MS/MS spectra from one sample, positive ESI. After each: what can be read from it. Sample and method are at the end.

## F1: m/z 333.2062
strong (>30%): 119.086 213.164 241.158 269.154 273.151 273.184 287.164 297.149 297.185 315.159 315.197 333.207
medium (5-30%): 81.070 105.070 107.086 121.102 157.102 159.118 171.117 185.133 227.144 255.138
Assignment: Composition C20H29O4+; not identified further. Estimated probability 0.99. Observed at 6.7 min.
Peak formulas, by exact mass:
- 333.207 C20H29O4+ precursor
- 297.185 C20H25O2+ loss of 2 H2O
- 287.164 C18H23O3+ loss of C2H6O
- 273.184 C18H25O2+ loss of C2H4O2
- 269.154 C18H21O2+ loss of C2H8O2
- 255.138 C17H19O2+ loss of C3H10O2
- 241.158 C17H21O+ loss of C3H8O3
- 227.144 C16H19O+ loss of C4H10O3
- 213.164 C16H21+ loss of C4H8O4
- 185.133 C14H17+ loss of C6H12O4
- 171.117 C13H15+ loss of C7H14O4
- 159.118 C12H15+ loss of C8H14O4
- 157.102 C12H13+ loss of C8H16O4
- 121.102 C9H13+
- 119.086 C9H11+
- 107.086 C8H11+
- 105.070 C8H9+
- 81.070 C6H9+

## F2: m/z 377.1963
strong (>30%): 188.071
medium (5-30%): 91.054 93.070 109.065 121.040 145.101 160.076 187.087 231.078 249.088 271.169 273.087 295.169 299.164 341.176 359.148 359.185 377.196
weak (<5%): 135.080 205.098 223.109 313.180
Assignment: Likely formula C21H28O6 ([M+H]+, ion C21H29O6+). Much of the strong signal is not assigned to this ion. Observed at 6.8 min.

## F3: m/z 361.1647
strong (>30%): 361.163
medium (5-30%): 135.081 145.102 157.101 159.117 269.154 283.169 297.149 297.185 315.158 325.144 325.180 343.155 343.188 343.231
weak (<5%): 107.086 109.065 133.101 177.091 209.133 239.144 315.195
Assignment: Likely formula C20H24O6 ([M+H]+, ion C20H25O6+). Estimated probability 0.74. Observed at 6.8 min.
Peak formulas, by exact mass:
- 361.163 C20H25O6+ precursor
- 343.155 C20H23O5+ loss of H2O
- 325.144 C20H21O4+ loss of 2 H2O
- 297.149 C19H21O3+ loss of CH2O2 + H2O
- 283.169 C19H23O2+ loss of CH2O4
- 269.154 C18H21O2+ loss of C2H4O4
- 239.144 C17H19O+ loss of C3H6O5
- 209.133 C16H17+ loss of C4H8O6
- 177.091 C11H13O2+ loss of C9H12O4
- 159.117 C12H15+
- 157.101 C12H13+
- 145.102 C11H13+
- 135.081 C9H11O+
- 133.101 C10H13+
- 109.065 C7H9O+
- 107.086 C8H11+

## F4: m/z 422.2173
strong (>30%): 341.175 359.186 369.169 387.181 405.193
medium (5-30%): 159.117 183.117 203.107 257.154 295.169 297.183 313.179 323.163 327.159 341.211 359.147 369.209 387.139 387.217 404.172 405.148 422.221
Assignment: Likely formula C22H28O7 ([M+NH4]+, ion C22H32NO7+). Estimated probability 0.86. Observed at 6.8 min.
Peak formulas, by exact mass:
- 422.221 C22H32NO7+ precursor
- 387.181 C22H27O6+ loss of H2O + NH3
- 369.169 C22H25O5+ loss of 2 H2O + NH3
- 359.186 C21H27O5+ loss of CH5NO2
- 341.175 C21H25O4+ loss of CH7NO3
- 327.159 C20H23O4+ loss of C2H9NO3
- 323.163 C21H23O3+ loss of CH9NO4
- 313.179 C20H25O3+ loss of C2H7NO4
- 295.169 C20H23O2+ loss of C2H9NO5
- 257.154 C17H21O2+ loss of C5H11NO5
- 203.107 C13H15O2+
- 183.117 C14H15+
- 159.117 C12H15+

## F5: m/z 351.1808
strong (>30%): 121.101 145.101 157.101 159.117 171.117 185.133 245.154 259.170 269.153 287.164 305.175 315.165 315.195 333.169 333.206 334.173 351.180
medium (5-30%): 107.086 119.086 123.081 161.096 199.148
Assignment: Likely formula C19H26O6 ([M+H]+, ion C19H27O6+). Estimated probability 0.89. Observed at 6.8 min.
Peak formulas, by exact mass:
- 351.180 C19H27O6+ precursor
- 333.169 C19H25O5+ loss of H2O
- 305.175 C18H25O4+ loss of CH2O2
- 287.164 C18H23O3+ loss of CH2O2 + H2O
- 269.153 C18H21O2+ loss of CH6O4
- 259.170 C17H23O2+ loss of C2H4O4
- 245.154 C16H21O2+ loss of C3H6O4
- 199.148 C15H19+ loss of C4H8O6
- 185.133 C14H17+ loss of C5H10O6
- 171.117 C13H15+ loss of C6H12O6
- 161.096 C11H13O+ loss of C8H14O5
- 159.117 C12H15+ loss of C7H12O6
- 157.101 C12H13+ loss of C7H14O6
- 145.101 C11H13+
- 123.081 C8H11O+
- 121.101 C9H13+
- 119.086 C9H11+
- 107.086 C8H11+

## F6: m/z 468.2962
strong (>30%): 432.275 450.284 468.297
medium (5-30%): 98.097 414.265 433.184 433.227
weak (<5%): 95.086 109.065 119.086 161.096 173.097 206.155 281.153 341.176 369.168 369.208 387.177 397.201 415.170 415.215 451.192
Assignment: Likely formula C25H41NO7 ([M+H]+, ion C25H42NO7+). Estimated probability 0.85. Observed at 6.8 min.
Peak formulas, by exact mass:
- 468.297 C25H42NO7+ precursor
- 450.284 C25H40NO6+ loss of H2O
- 432.275 C25H38NO5+ loss of 2 H2O
- 414.265 C25H36NO4+ loss of 3 H2O
- 98.097 C6H12N+
- 95.086 C7H11+

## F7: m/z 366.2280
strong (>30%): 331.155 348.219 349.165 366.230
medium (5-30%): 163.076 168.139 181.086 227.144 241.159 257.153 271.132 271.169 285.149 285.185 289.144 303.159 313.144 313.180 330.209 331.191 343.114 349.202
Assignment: Ion formula probably C20H32NO5+. This scan alone may not settle the call. Estimated probability 0.87. Observed at 6.9 min.
Peak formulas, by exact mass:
- 366.230 C20H32NO5+ precursor
- 331.191 C20H27O4+ loss of H2O + NH3
- 313.180 C20H25O3+ loss of 2 H2O + NH3
- 303.159 C18H23O4+ loss of C2H9NO
- 289.144 C17H21O4+ loss of C3H11NO
- 285.185 C19H25O2+ loss of CH7NO3
- 285.149 C18H21O3+ loss of C2H11NO2
- 271.169 C18H23O2+ loss of C2H9NO3
- 271.132 C17H19O3+ loss of C3H13NO2
- 257.153 C17H21O2+ loss of C3H11NO3
- 241.159 C17H21O+ loss of C3H11NO4
- 181.086 C10H13O3+ loss of C10H19NO2
- 168.139 C10H18NO+ loss of C10H14O4
- 163.076 C10H11O2+

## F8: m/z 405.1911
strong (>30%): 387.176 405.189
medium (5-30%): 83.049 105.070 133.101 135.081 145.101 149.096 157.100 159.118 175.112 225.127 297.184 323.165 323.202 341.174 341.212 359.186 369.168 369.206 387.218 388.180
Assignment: Likely formula C22H28O7 ([M+H]+, ion C22H29O7+). Estimated probability 0.71. Observed at 6.9 min.
Possible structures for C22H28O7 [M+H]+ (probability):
- Scytalidic-acid, CCCCCC1CC2=C(CC(O)(CCCC)CC3=C1C(=O)OC3=O)C(=O)OC2=O, p=0.16
- 5-hydroxy-deoxyscytalidin, CCCCCC1CC2=C(C(=O)OC2=O)C(O)C(CCCC)CC2=C1C(=O)OC2=O, p=0.03
- not listed, p=0.81
Peak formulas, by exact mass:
- 405.189 C22H29O7+ precursor
- 359.186 C21H27O5+ loss of CH2O2
- 341.174 C21H25O4+ loss of CH2O2 + H2O
- 323.165 C21H23O3+ loss of CH6O4
- 297.184 C20H25O2+ loss of C2H4O5
- 225.127 C16H17O+ loss of C6H12O6
- 175.112 C12H15O+
- 159.118 C12H15+
- 157.100 C12H13+
- 149.096 C10H13O+
- 145.101 C11H13+
- 135.081 C9H11O+
- 133.101 C10H13+
- 105.070 C8H9+
- 83.049 C5H7O+

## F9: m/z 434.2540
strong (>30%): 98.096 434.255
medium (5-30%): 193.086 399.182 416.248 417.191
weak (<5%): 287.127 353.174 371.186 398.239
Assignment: Likely formula C24H35NO6 ([M+H]+, ion C24H36NO6+). Estimated probability 0.89. Observed at 7.0 min.
Possible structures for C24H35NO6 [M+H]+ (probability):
- CC1=CC2OC(=O)C(CN3CCCCC3)C2C(OC(=O)C(C)C)CC(C)(O)C=CC1=O, p=0.11
- not listed, p=0.89
Peak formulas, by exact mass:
- 434.255 C24H36NO6+ precursor
- 353.174 C22H25O4+ loss of C2H11NO2
- 287.127 C17H19O4+ loss of C7H17NO2
- 193.086 C11H13O3+
- 98.096 C6H12N+

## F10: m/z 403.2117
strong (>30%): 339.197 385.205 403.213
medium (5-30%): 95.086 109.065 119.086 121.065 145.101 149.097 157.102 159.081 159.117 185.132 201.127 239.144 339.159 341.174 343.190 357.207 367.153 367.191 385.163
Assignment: Composition C23H31O6+; not identified further. Estimated probability 0.95. Observed at 7.0 min.
Possible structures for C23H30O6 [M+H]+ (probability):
- CC12CCC3C(CCC4(O)CC(=O)CCC34C=O)C1(O)CCC2C1=CC(=O)OC1, p=0.15
- not listed, p=0.85
Peak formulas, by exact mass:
- 403.213 C23H31O6+ precursor
- 367.191 C23H27O4+ loss of 2 H2O
- 343.190 C21H27O4+ loss of C2H4O2
- 341.174 C21H25O4+ loss of C2H6O2
- 339.159 C21H23O4+ loss of C2H8O2
- 239.144 C17H19O+ loss of C6H12O5
- 201.127 C14H17O+
- 185.132 C14H17+
- 159.117 C12H15+
- 159.081 C11H11O+
- 157.102 C12H13+
- 149.097 C10H13O+
- 145.101 C11H13+
- 121.065 C8H9O+
- 119.086 C9H11+
- 109.065 C7H9O+
- 95.086 C7H11+

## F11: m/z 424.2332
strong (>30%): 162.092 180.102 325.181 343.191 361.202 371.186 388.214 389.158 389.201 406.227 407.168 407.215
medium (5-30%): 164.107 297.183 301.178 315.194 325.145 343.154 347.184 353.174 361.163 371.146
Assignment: Composition C22H34NO7+; not identified further. Observed at 7.1 min.

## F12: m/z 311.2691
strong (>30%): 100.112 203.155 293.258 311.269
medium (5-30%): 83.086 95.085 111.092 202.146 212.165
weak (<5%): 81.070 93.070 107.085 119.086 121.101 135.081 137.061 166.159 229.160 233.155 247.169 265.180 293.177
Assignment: Ion formula probably C18H35N2O2+. Estimated probability 0.54. Observed at 7.1 min.
Peak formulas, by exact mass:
- 311.269 C18H35N2O2+ precursor
- 293.258 C18H33N2O+ loss of H2O
- 212.165 C12H22NO2+ loss of C6H13N
- 166.159 C11H20N+ loss of C7H15NO2
- 111.092 C6H11N2+
- 100.112 C6H14N+
- 95.085 C7H11+
- 83.086 C6H11+

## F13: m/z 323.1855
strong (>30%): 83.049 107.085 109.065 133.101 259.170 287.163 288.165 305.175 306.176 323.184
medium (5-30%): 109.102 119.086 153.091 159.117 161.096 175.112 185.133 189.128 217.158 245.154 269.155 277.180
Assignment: Likely formula C18H26O5 ([M+H]+, ion C18H27O5+). Estimated probability 0.87. Observed at 7.1 min.
Peak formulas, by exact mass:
- 323.184 C18H27O5+ precursor
- 305.175 C18H25O4+ loss of H2O
- 287.163 C18H23O3+ loss of 2 H2O
- 277.180 C17H25O3+ loss of CH2O2
- 259.170 C17H23O2+ loss of CH2O2 + H2O
- 245.154 C16H21O2+ loss of C2H6O3
- 217.158 C15H21O+ loss of C3H6O4
- 189.128 C13H17O+ loss of C5H10O4
- 185.133 C14H17+ loss of C4H10O5
- 175.112 C12H15O+ loss of C6H12O4
- 161.096 C11H13O+ loss of C7H14O4
- 159.117 C12H15+ loss of C6H12O5
- 153.091 C9H13O2+ loss of C9H14O3
- 133.101 C10H13+ loss of C8H14O5
- 119.086 C9H11+
- 109.102 C8H13+
- 109.065 C7H9O+
- 107.085 C8H11+
- 83.049 C5H7O+

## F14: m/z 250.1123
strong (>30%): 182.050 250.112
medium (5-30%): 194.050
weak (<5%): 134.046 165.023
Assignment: Tentatively N-(3-methylbut-2-enyl)-2-methylsulfanyl-7H-purin-6-amine, CSc1nc(NCC=C(C)C)c2[nH]cnc2n1 (C11H15N5S, [M+H]+). Estimated probability 0.61. Observed at 7.2 min.
Possible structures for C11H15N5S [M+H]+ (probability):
- N-(3-methylbut-2-enyl)-2-methylsulfanyl-7H-purin-6-amine, CSc1nc(NCC=C(C)C)c2[nH]cnc2n1, p=0.61
- not listed, p=0.39
Peak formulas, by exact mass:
- 250.112 C11H16N5S+ precursor
- 194.050 C7H8N5S+ loss of C4H8
- 182.050 C6H8N5S+ loss of C5H8
- 134.046 C5H4N5+ loss of C6H12S

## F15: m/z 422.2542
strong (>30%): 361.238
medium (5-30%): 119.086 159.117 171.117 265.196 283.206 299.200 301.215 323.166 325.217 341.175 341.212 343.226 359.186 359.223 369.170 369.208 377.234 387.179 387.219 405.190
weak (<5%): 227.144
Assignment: Likely formula C23H32O6 ([M+NH4]+, ion C23H36NO6+). Estimated probability 0.83. Observed at 7.2 min.
Peak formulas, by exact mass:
- 361.238 C22H33O4+ loss of CH3NO2
- 359.223 C22H31O4+ loss of CH5NO2
- 359.186 C21H27O5+ loss of C2H9NO
- 343.226 C22H31O3+ loss of CH5NO3
- 341.212 C22H29O3+ loss of CH7NO3
- 341.175 C21H25O4+ loss of C2H11NO2
- 325.217 C22H29O2+ loss of CH7NO4
- 301.215 C20H29O2+ loss of C3H7NO4
- 299.200 C20H27O2+ loss of C3H9NO4
- 283.206 C20H27O+ loss of C3H9NO5
- 265.196 C20H25+ loss of C3H11NO6
- 227.144 C16H19O+ loss of C7H17NO5
- 171.117 C13H15+
- 159.117 C12H15+
- 119.086 C9H11+

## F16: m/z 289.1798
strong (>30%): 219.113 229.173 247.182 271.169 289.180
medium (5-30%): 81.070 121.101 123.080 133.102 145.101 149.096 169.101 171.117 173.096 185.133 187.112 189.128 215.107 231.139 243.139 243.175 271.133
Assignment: Ion formula probably C18H25O3+. Estimated probability 0.65. Observed at 7.2 min.
Peak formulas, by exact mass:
- 289.180 C18H25O3+ precursor
- 271.169 C18H23O2+ loss of H2O
- 243.175 C17H23O+ loss of CH2O2
- 243.139 C16H19O2+ loss of C2H6O
- 231.139 C15H19O2+ loss of C3H6O
- 215.107 C14H15O2+ loss of C4H10O
- 189.128 C13H17O+ loss of C5H8O2
- 187.112 C13H15O+ loss of C5H10O2
- 185.133 C14H17+ loss of C4H8O3
- 173.096 C12H13O+ loss of C6H12O2
- 171.117 C13H15+ loss of C5H10O3
- 169.101 C13H13+ loss of C5H12O3
- 149.096 C10H13O+ loss of C8H12O2
- 145.101 C11H13+ loss of C7H12O3
- 133.102 C10H13+ loss of C8H12O3
- 123.080 C8H11O+ loss of C10H14O2
- 121.101 C9H13+ loss of C9H12O3
- 81.070 C6H9+

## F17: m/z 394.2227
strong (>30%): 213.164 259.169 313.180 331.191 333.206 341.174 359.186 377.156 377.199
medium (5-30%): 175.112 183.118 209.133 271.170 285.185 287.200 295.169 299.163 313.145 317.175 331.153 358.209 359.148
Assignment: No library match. Formula: undetermined. Neutral losses: H2O + NH3 to 359.186. Observed at 7.2 min.

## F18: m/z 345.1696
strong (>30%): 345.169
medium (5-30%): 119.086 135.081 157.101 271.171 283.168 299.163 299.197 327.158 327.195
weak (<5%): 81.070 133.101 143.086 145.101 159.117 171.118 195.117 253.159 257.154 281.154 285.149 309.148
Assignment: Composition C20H25O5+; not identified further. Estimated probability 0.99. Observed at 7.3 min.
Peak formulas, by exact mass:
- 345.169 C20H25O5+ precursor
- 309.148 C20H21O3+ loss of 2 H2O
- 285.149 C18H21O3+ loss of C2H4O2
- 281.154 C19H21O2+ loss of CH2O2 + H2O
- 257.154 C17H21O2+ loss of C3H4O3
- 253.159 C18H21O+ loss of C2H4O4
- 195.117 C15H15+ loss of C5H10O5
- 159.117 C12H15+ loss of C8H10O5
- 157.101 C12H13+ loss of C8H12O5
- 145.101 C11H13+
- 143.086 C11H11+
- 135.081 C9H11O+
- 133.101 C10H13+
- 119.086 C9H11+
- 81.070 C6H9+

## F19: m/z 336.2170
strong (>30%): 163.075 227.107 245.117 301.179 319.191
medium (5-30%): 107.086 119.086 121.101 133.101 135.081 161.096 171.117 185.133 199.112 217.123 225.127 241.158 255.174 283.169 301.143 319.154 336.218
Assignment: Likely formula C19H26O4 ([M+NH4]+, ion C19H30NO4+). Estimated probability 0.98. Observed at 7.3 min.
Peak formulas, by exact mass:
- 336.218 C19H30NO4+ precursor
- 319.191 C19H27O4+ loss of NH3
- 301.179 C19H25O3+ loss of H2O + NH3
- 283.169 C19H23O2+ loss of 2 H2O + NH3
- 255.174 C18H23O+ loss of CH7NO3
- 241.158 C17H21O+ loss of C2H9NO3
- 225.127 C16H17O+ loss of C3H13NO3
- 217.123 C14H17O2+ loss of C5H13NO2
- 185.133 C14H17+ loss of C5H13NO4
- 171.117 C13H15+ loss of C6H15NO4
- 163.075 C10H11O2+ loss of C9H19NO2
- 161.096 C11H13O+ loss of C8H17NO3
- 135.081 C9H11O+
- 133.101 C10H13+
- 121.101 C9H13+
- 119.086 C9H11+
- 107.086 C8H11+

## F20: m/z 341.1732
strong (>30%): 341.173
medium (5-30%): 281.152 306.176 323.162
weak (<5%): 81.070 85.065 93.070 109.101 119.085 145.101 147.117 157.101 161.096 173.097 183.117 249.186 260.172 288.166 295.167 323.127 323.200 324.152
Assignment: Ion formula probably C19H26NaO4+. This scan alone may not settle the call. Estimated probability 0.78. Observed at 7.3 min.
Peak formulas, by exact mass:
- 341.173 C19H26NaO4+ precursor
- 323.162 C19H24NaO3+ loss of H2O
- 295.167 C18H24NaO2+ loss of CH2O2
- 183.117 C14H15+ loss of C5H11NaO4
- 173.097 C12H13O+ loss of C7H13NaO3
- 161.096 C11H13O+ loss of C8H13NaO3
- 157.101 C12H13+ loss of C7H13NaO4
- 147.117 C11H15+ loss of C8H11NaO4
- 145.101 C11H13+ loss of C8H13NaO4
- 119.085 C9H11+
- 109.101 C8H13+
- 93.070 C7H9+
- 85.065 C5H9O+
- 81.070 C6H9+

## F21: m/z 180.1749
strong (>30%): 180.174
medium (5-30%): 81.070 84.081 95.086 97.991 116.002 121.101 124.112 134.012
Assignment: Likely formula C12H21N ([M+H]+, ion C12H22N+). This scan alone may not settle the call. Estimated probability 0.77. Observed at 7.4 min.
Possible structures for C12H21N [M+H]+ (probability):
- Memantine, CC12CC3CC(C)(C1)CC(N)(C3)C2, p=0.09
- rimantadine, CC(N)C12CC3CC(CC(C3)C1)C2, p=0.06
- 2-azatricyclo[6.4.1.02,7]tridecane, C1CCC2CC(C1)C1CCCCN21, p=0.05
- not listed, p=0.80
Peak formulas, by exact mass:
- 180.174 C12H22N+ precursor
- 124.112 C8H14N+ loss of C4H8
- 121.101 C9H13+ loss of C3H9N
- 95.086 C7H11+ loss of C5H11N
- 84.081 C5H10N+ loss of C7H12
- 81.070 C6H9+ loss of C6H13N

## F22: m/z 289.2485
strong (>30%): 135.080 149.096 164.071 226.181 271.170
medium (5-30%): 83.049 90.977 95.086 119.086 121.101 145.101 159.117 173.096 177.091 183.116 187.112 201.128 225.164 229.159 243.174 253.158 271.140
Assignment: Composition C15H33N2O3+; not identified further. This ion alone may not settle the call. Observed at 7.4 min.

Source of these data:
Source given for the study: environmental samples
Mass spectrometer: Q Exactive
This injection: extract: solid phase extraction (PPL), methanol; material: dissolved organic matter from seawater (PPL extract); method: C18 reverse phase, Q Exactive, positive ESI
Project: Lab ETNP 2017 and 2018
